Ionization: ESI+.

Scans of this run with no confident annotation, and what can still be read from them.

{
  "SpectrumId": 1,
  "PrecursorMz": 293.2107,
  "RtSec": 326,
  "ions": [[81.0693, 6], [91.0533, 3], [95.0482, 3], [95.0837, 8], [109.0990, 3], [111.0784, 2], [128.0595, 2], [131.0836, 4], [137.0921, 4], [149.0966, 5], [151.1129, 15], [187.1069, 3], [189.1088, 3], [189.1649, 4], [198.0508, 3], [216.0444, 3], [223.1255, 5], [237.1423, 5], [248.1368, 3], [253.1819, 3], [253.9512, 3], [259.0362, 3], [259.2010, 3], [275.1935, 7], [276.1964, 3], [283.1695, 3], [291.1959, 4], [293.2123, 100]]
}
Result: Ion formula probably C18H29O3+.

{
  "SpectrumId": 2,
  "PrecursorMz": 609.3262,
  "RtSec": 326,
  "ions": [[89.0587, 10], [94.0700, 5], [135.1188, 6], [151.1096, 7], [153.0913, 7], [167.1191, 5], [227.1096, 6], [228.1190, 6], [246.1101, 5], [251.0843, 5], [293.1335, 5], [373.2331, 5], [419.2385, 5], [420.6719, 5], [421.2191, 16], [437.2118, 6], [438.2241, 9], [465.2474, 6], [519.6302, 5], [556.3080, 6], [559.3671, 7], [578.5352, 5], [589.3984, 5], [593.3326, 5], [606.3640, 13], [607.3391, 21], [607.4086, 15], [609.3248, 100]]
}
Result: Ion formula probably C30H50NaO11+. Another ion of the same compound would help confirm this.

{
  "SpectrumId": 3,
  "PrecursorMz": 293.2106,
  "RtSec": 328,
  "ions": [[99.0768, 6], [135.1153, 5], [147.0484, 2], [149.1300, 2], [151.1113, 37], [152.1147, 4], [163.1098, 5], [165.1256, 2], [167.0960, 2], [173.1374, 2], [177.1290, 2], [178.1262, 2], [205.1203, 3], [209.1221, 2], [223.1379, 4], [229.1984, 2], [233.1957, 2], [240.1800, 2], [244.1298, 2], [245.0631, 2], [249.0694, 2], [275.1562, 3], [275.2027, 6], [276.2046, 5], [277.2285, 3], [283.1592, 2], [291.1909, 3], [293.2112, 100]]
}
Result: Ion formula probably C18H29O3+. Confidence 0.83.

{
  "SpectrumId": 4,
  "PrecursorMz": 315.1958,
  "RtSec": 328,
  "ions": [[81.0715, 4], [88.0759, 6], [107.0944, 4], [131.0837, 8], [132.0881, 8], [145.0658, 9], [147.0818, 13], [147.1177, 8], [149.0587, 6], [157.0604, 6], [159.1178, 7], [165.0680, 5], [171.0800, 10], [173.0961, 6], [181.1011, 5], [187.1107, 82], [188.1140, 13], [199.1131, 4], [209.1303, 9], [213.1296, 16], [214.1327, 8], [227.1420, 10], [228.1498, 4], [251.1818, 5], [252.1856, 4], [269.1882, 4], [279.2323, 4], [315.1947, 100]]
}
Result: Tentatively CC(C)c1ccc2c(c1)C(=O)CC1C(C)(C(=O)O)CCCC21C or a related isomer (C20H26O3, [M+H]+). A better scan would help confirm this. Confidence 0.68.
Chance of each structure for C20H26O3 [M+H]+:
  39% CC(C)c1ccc2c(c1)C(=O)CC1C(C)(C(=O)O)CCCC21C
  3% CCc1c(C)ccc2c1C(=O)CC1C(C)(C(=O)O)CCCC21C
  58% something else

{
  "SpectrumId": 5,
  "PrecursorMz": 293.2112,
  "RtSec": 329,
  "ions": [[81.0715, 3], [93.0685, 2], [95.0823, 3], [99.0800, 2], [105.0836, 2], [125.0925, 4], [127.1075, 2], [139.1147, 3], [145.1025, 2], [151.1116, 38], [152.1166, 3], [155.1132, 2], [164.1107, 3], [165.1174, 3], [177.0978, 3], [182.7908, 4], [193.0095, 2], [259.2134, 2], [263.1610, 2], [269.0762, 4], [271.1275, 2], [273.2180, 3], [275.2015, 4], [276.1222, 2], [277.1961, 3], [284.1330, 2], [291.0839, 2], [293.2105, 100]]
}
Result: Likely formula C18H28O3 ([M+H]+, ion C18H29O3+). Confidence 0.77.
Chance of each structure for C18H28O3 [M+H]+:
  31% Mueggelone, CCC=CCC1OC1C=CC1CCCCCCCC(=O)O1
  4% CC(C)=CC1C(C(=O)OC2C3CCOC3C2(C)C)C1(C)C
  65% something else

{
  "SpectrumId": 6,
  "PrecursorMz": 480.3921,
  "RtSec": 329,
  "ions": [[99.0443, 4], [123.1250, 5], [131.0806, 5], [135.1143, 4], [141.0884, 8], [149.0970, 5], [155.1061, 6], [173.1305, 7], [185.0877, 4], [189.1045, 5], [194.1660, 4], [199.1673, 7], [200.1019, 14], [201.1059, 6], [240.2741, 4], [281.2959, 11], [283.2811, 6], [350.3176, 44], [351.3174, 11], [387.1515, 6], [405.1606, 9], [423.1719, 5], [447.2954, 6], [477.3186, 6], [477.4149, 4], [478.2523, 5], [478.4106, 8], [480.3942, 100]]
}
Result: Fragments with one fitting formula: 131.0806 C5H11N2O2+, 99.0443 C5H7O2+. No formula scored well. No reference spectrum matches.

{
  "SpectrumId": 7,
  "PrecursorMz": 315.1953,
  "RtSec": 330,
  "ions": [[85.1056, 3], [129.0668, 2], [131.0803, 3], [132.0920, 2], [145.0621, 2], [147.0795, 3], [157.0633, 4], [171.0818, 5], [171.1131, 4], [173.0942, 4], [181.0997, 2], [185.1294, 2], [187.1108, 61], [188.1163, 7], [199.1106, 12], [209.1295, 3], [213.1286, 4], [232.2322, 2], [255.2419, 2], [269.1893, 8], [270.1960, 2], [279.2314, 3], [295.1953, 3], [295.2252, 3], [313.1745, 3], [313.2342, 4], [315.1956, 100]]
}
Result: Mass differences fit CH2O2 to 269.1893. Tentatively CC(C)c1ccc2c(c1)C(=O)CC1C(C)(C(=O)O)CCCC21C or a related isomer (C20H26O3, [M+H]+). A better scan would help confirm this. Confidence 0.69.
Chance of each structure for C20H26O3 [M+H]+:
  39% CC(C)c1ccc2c(c1)C(=O)CC1C(C)(C(=O)O)CCCC21C
  8% CC(C)c1ccc2c(c1)C(=O)C(O)C1C(C)(C=O)CCCC21C
  53% something else

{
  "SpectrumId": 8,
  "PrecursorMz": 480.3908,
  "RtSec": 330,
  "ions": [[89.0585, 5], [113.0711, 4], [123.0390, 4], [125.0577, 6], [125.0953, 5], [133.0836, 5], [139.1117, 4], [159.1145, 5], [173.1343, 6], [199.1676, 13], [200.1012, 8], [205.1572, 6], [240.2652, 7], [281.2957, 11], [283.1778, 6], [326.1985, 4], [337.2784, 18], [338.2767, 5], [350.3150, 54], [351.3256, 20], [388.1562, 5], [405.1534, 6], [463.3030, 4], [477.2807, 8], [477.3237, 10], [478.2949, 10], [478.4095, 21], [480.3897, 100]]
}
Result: Fragments with one fitting formula: 139.1117 C9H15O+, 113.0711 C5H9N2O+. No formula scored well. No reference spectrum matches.

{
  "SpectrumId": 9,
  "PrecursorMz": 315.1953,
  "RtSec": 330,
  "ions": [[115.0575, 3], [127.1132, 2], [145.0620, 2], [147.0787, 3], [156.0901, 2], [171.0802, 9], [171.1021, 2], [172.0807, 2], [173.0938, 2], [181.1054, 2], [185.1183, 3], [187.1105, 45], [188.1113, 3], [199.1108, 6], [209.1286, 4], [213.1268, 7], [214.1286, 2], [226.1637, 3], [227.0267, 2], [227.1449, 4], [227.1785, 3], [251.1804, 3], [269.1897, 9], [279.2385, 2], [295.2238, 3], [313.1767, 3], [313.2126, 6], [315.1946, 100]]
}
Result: Mass differences fit CH2O2 to 269.1897. Tentatively CC(C)c1ccc2c(c1)C(=O)CC1C(C)(C(=O)O)CCCC21C or a related isomer (C20H26O3, [M+H]+). Confidence 0.58.
Chance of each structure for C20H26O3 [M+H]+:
  43% CC(C)c1ccc2c(c1)C(=O)CC1C(C)(C(=O)O)CCCC21C
  5% CC(C)c1ccc2c(c1)C(=O)C(O)C1C(C)(C=O)CCCC21C
  5% CC(C)c1ccc2c(c1)C(=O)CC1C(C)(OC=O)CCCC21C
  47% something else

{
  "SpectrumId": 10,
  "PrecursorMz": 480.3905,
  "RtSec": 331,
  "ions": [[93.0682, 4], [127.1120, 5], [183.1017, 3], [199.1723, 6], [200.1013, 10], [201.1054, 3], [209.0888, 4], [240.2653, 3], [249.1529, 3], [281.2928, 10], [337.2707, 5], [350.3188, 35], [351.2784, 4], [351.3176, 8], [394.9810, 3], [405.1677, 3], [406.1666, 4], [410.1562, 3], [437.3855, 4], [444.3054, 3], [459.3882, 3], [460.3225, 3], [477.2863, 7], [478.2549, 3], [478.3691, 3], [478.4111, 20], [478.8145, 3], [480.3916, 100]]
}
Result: Mass differences fit HNCO to 437.3855. Fragments with one fitting formula: 127.1120 C8H15O+. No formula scored well. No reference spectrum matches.

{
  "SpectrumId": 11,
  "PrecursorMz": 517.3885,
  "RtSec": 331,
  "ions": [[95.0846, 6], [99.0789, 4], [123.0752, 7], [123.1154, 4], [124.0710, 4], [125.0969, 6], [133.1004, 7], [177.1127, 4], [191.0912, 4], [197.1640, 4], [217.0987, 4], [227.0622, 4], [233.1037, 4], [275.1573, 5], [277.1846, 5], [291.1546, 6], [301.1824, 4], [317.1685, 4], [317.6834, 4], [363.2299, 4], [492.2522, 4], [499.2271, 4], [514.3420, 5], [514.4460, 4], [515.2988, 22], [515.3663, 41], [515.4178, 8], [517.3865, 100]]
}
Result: Ion formula probably C32H53O5+.

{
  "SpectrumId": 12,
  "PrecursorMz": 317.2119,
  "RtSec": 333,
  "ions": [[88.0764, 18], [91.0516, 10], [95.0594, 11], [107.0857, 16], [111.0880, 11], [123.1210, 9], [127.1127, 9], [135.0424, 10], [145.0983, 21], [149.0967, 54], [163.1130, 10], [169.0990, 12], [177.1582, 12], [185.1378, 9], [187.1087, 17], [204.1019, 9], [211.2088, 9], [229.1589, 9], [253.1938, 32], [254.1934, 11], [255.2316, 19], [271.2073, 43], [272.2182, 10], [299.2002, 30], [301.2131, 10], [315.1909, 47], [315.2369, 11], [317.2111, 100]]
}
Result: Mass differences fit H2O to 299.2002. Ion formula probably C20H29O3+.

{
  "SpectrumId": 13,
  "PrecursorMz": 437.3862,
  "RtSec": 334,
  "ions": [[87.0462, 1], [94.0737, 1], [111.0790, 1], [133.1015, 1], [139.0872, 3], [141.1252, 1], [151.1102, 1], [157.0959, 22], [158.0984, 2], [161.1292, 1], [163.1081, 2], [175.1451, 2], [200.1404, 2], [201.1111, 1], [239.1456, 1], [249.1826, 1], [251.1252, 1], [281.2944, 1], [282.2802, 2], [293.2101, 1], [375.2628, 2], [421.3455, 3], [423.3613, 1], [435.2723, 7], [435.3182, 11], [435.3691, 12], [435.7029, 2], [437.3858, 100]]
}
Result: Ion formula probably C28H50N2Na+.

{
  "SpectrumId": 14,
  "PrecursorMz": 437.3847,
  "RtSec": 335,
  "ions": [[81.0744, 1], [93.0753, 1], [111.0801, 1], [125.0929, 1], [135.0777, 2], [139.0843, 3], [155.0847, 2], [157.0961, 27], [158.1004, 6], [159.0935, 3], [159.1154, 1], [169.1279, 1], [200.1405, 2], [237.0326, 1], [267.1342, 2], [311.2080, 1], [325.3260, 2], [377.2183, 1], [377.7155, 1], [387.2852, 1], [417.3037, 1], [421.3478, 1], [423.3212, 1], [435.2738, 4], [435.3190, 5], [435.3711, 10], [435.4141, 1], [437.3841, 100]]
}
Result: Fragments with one fitting formula: 155.0847 C12H11+, 111.0801 C7H11O+. No formula scored well. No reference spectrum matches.

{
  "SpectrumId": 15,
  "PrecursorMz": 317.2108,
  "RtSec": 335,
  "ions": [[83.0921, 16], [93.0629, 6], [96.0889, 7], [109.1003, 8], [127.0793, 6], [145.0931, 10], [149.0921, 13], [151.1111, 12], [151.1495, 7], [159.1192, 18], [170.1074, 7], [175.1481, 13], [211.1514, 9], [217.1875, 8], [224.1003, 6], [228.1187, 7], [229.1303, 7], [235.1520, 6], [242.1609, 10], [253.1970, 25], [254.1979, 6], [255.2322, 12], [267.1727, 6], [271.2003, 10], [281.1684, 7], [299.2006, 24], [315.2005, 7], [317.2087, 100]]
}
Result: Mass differences fit H2O to 299.2006. The ion is C20H29O3+.
